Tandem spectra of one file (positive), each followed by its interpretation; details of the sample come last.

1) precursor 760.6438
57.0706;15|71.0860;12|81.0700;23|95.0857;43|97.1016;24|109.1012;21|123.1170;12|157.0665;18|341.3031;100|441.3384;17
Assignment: Small ions: 123.1170 C9H15+, 109.1012 C8H13+, 97.1016 C7H13+, 95.0857 C7H11+, 81.0700 C6H9+, 71.0860 C5H11+, 57.0706 C4H9+. No formula scored well. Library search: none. Elutes at 12.2 min.

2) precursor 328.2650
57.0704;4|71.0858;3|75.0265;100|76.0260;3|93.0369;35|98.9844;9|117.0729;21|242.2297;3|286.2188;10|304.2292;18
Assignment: Formula candidates: C19H38NOS+, score 0.28. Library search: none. Elutes at 12.2 min.

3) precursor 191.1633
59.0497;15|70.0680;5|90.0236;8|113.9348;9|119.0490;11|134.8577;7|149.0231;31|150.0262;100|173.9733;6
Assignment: Ion formula probably C10H23O3+. Much of the strong signal is not assigned to this ion. Elutes at 12.2 min.

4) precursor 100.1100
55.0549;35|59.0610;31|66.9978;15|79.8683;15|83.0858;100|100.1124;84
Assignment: No formula scored well. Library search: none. Elutes at 12.3 min.

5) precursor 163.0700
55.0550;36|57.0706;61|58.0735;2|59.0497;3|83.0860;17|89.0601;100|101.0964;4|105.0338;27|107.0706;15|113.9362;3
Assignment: Small ions: 107.0706 C4H11O3+, 89.0601 C4H9O2+. Commonly read as 89.0601 (polyethylene glycol unit), though other structures fit. Formula candidates: C5H11N2O4+, score 0.39. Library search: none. Elutes at 12.3 min.

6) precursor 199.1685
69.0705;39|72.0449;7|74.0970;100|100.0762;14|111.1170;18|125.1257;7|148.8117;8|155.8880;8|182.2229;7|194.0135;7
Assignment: The ion is C12H23O2+. A better scan would help confirm this. Much of the strong signal is not assigned to this ion. Elutes at 12.3 min.

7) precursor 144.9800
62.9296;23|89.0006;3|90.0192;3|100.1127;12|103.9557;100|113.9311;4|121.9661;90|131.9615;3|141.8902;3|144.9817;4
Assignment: Reads as inorganic or metal-containing ion. Elutes at 12.2 min.

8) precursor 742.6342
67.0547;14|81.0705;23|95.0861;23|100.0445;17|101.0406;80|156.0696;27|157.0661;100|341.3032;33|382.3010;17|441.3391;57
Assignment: Small ions: 95.0861 C7H11+, 81.0705 C6H9+, 67.0547 C5H7+. No formula scored well. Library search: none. Elutes at 12.2 min.

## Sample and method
Listed for the study as a whole: Bacteria, Fungi
Instrument: Q Exactive Plus
This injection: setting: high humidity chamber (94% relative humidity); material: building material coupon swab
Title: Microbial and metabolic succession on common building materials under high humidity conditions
